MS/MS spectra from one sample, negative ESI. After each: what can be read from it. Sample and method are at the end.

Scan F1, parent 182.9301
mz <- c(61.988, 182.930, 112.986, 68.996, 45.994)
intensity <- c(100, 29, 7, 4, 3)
Likely inorganic or metal-containing ion. Estimated probability 0.80. tR 222 s. Collision energy 77.

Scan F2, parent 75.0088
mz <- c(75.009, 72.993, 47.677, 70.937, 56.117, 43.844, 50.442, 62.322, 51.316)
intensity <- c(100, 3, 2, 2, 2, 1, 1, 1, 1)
Ion formula C2H3O3-; adduct and structure open. This scan alone may not settle the call. tR 234 s. Collision energy 77.

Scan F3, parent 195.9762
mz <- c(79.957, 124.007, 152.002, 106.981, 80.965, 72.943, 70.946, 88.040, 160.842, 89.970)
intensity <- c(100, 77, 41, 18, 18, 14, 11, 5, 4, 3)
Likely inorganic or metal-containing ion. Estimated probability 0.80. tR 220 s. Collision energy 77.

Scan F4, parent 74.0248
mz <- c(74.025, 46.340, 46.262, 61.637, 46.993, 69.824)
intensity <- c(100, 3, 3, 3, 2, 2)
Ion formula C2H4NO2-; adduct and structure open. This scan alone may not settle the call. tR 228 s. Collision energy 77.

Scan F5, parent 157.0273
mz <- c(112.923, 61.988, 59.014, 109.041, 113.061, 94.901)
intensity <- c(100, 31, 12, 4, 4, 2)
Likely inorganic or metal-containing ion. This scan alone may not settle the call. Estimated probability 0.78. tR 214 s. Collision energy 77.

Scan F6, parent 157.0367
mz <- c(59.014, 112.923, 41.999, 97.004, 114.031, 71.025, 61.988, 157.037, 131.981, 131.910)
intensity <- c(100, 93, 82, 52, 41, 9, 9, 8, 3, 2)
[M-H]- of C4H6N4O3, probably Allantoin, NC(=O)NC1N=C(O)N=C1O. Likely class: Azoles. Estimated probability 0.71. The spectrum may be mixed. tR 226 s. Collision energy 77.
Peak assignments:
  157.037: precursor
  114.031: C3H4N3O2- (HNCO lost)
  97.004: C3HN2O2- (CH4N2O lost)
  71.025: C2H3N2O- (C2H2N2O2 lost)
  59.014: C2H3O2- (C2H2N4O lost)
  41.999: CNO- cyanate
Possible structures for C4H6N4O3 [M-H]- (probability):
  0.71 Allantoin, NC(=O)NC1N=C(O)N=C1O
  0.08 (5-hydroxy-2-oxo-1H-imidazol-3-yl)urea, NC(=O)Nn1cc(O)[nH]c1=O
  0.04 (4-hydroxy-2-oxo-1H-imidazol-3-yl)urea, NC(=O)Nn1c(O)c[nH]c1=O
  0.03 6-amino-5-hydroxyimino-1,3-diazinane-2,4-dione, NC1NC(=O)NC(=O)C1=NO
  0.14 not listed

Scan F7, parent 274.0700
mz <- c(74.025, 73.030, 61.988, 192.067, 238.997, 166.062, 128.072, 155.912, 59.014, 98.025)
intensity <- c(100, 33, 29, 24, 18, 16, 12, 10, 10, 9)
Fragments with one fitting formula: 128.072 C6H10NO2-, 98.025 C4H4NO2-, 74.025 C2H4NO2-, 73.030 C3H5O2-, 59.014 C2H3O2-. Formula candidates: C7H17NO8P- (44% of fragment height); C12H11F3NO3- (51% of fragment height). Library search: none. tR 228 s. Collision energy 77.

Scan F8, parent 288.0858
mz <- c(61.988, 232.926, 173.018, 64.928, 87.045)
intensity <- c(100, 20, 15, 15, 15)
Fragments with one fitting formula: 87.045 C4H7O2-. Formula candidates: C9H19ClNO7- (53% of fragment height); C8H19NO8P- (53% of fragment height). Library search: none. tR 216 s. Collision energy 77.

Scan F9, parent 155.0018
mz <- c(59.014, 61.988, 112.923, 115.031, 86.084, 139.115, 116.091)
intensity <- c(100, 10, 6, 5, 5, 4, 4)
Ion formula probably C3H7O5S-. This scan alone may not settle the call. Estimated probability 0.72. tR 229 s. Collision energy 77.
Peak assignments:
  59.014: C2H3O2- (CH4O3S lost)

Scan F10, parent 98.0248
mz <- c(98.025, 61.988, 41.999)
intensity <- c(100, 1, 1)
Ion formula probably C4H4NO2-. tR 227 s. Collision energy 77.

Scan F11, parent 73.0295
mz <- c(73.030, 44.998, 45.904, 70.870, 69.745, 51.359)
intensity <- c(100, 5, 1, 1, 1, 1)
Ion formula C3H5O2-; adduct and structure open. Estimated probability 1.00. tR 226 s. Collision energy 77.
Peak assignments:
  73.030: precursor
  44.998: CHO2- (C2H4 lost)
Possible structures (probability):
  0.10 propionate, CCC(=O)O as [M-H]-
  0.05 Hydroxyacetone, CC(=O)CO as [M-H]-
  0.04 Methyl acetate, COC(C)=O as [M-H]-
  0.03 Glycerol, OCC(O)CO as [M-H-H2O]-
  0.78 not listed

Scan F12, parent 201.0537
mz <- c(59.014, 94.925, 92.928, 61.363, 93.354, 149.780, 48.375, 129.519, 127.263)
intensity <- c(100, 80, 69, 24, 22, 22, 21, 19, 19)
Ion formula C6H14ClO5-; adduct and structure open. Another ion of the same compound would help confirm this. Much of the strong signal is not assigned to this ion. tR 206 s. Collision energy 77.

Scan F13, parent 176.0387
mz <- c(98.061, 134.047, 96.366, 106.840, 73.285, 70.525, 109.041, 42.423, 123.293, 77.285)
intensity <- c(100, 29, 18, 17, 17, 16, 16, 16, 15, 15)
C6H10NO3S-; most likely C6H11NO3S as [M-H]-. No structure assigned. Much of the strong signal is not assigned to this ion. tR 220 s. Collision energy 77.

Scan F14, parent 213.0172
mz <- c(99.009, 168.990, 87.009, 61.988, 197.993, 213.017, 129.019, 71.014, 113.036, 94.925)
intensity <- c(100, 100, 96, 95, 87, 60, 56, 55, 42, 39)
Ion formula C6H10ClO6-; adduct and structure open. This scan alone may not settle the call. tR 221 s. Collision energy 77.

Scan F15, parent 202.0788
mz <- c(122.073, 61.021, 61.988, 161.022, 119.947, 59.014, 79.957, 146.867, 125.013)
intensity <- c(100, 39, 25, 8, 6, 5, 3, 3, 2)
Fragments with one fitting formula: 122.073 C6H8N3-. No confident formula. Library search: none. tR 223 s. Collision energy 77.

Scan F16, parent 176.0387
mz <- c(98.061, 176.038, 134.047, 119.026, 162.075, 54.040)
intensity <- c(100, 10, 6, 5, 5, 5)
C6H10NO3S-; most likely C6H11NO3S as [M-H]-. No structure assigned. Likely class: Carboxylic acids and derivatives. Estimated probability 0.89. tR 215 s. Collision energy 77.
Peak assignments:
  176.038: precursor
  98.061: C5H8NO- (CH2O2S lost)

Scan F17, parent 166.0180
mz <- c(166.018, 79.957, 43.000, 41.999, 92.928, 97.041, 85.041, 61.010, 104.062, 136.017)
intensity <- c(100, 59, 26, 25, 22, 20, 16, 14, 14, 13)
[M-H]- of C4H9NO4S, probably N-Acetyltaurine, CC(=O)NCCS(=O)(=O)O. The spectrum may be mixed. tR 222 s. Collision energy 77.

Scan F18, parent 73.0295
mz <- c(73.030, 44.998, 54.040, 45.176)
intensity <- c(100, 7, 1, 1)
Ion formula C3H5O2-; adduct and structure open. This scan alone may not settle the call. Estimated probability 0.98. tR 231 s. Collision energy 77.
Peak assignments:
  73.030: precursor
  44.998: CHO2- (C2H4 lost)
Possible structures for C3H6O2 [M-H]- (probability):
  0.26 propionate, CCC(=O)O
  0.74 not listed

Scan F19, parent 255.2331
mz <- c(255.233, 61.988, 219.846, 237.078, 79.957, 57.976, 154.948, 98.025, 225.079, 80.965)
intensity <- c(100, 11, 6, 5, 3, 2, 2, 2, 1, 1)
Ion formula probably C16H31O2-. tR 224 s. Collision energy 77.

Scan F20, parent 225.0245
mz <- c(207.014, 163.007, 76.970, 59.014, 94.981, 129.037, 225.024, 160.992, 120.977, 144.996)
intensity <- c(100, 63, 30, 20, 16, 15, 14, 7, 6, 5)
Mass differences fit H2O to 207.014. Fragments with one fitting formula: 59.014 C2H3O2-. No confident formula. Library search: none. tR 211 s. Collision energy 77.

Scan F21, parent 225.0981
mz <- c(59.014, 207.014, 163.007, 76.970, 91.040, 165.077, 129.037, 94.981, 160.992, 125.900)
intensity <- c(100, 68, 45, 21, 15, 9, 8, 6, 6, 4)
C8H17O7-; most likely C6H14O5 as [M+CH3COO]-. No structure assigned. Much of the strong signal is not assigned to this ion. tR 208 s. Collision energy 77.

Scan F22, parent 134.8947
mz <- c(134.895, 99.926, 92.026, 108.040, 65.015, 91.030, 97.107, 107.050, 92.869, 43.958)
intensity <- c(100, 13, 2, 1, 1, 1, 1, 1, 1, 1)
No confident formula. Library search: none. The spectrum may be mixed. tR 219 s. Collision energy 77.

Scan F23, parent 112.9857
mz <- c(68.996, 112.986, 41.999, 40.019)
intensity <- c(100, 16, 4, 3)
[M-H]- of C2HF3O2, probably Trifluoroacetic acid, O=C(O)C(F)(F)F. Likely class: Carboxylic acids and derivatives. Estimated probability 0.82. tR 220 s. Collision energy 77.
Peak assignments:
  112.986: precursor
  68.996: CF3- (CO2 lost)
Possible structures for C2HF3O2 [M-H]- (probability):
  0.82 Trifluoroacetic acid, O=C(O)C(F)(F)F
  0.18 not listed

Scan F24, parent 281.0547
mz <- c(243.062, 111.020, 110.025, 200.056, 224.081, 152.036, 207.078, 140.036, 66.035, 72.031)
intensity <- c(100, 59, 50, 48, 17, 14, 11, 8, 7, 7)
Fragments with one fitting formula: 140.036 C6H6NO3-, 111.020 C4H3N2O2-, 110.025 C5H4NO2-, 66.035 C4H4N-. No confident formula. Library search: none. The spectrum may be mixed. tR 206 s. Collision energy 77.

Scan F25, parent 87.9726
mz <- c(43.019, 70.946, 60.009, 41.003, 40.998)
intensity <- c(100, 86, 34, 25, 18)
Likely inorganic or metal-containing ion. This scan alone may not settle the call. Estimated probability 0.78. tR 217 s. Collision energy 77.

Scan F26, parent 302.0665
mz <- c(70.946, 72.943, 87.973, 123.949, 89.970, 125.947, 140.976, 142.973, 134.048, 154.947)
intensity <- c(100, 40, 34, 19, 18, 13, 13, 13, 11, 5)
Likely inorganic or metal-containing ion. Estimated probability 0.80. tR 210 s. Collision energy 77.

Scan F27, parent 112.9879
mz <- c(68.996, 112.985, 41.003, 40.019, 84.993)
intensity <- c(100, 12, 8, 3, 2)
C4HO4-; most likely C4H2O4 as [M-H]-. No structure assigned. tR 224 s. Collision energy 77.

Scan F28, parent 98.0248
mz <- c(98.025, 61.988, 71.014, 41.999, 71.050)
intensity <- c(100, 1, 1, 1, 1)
Ion formula C4H4NO2-; adduct and structure open. tR 217 s. Collision energy 77.

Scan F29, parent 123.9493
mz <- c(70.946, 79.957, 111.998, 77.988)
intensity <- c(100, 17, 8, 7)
Likely inorganic or metal-containing ion. Estimated probability 0.65. tR 207 s. Collision energy 77.

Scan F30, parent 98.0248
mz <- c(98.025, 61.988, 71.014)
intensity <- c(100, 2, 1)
Ion formula C4H4NO2-; adduct and structure open. tR 231 s. Collision energy 77.

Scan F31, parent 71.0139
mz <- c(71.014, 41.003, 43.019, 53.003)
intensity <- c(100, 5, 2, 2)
Ion formula C3H3O2-; adduct and structure open. May be an in-source fragment. Estimated probability 1.00. tR 233 s. Collision energy 77.
Peak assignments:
  71.014: precursor
  53.003: C3HO- (H2O lost)
  43.019: C2H3O- (CO lost)
  41.003: C2HO- (CH2O lost)

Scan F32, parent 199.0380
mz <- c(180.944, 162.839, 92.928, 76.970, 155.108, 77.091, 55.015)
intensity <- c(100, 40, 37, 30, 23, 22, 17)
Likely inorganic or metal-containing ion. Estimated probability 0.80. tR 219 s. Collision energy 77.

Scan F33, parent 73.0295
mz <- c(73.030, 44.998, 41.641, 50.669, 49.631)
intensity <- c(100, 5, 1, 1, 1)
Ion formula C3H5O2-; adduct and structure open. This scan alone may not settle the call. Estimated probability 0.98. tR 236 s. Collision energy 77.
Peak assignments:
  73.030: precursor
  44.998: CHO2- (C2H4 lost)
Possible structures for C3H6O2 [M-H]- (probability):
  0.09 propionate, CCC(=O)O
  0.05 Hydroxyacetone, CC(=O)CO
  0.03 Methyl acetate, COC(C)=O
  0.83 not listed

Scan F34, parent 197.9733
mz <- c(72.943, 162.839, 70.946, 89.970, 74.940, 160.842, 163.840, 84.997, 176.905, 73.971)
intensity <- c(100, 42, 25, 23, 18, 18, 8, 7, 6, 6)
Likely inorganic or metal-containing ion. Estimated probability 0.80. tR 212 s. Collision energy 77.

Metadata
Sample origin: Mus musculus
Acquired on: Thermo orbitrap exploris 240
Treatment: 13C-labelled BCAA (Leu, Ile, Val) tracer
Genotype: MBC knockout
Time: 24 h
Material: differentiated brown adipocytes
This injection: chromatography: HILIC; ACQUITY UPLC BEH Amide (100 × 2.1mm, 1.7um); Cell
Data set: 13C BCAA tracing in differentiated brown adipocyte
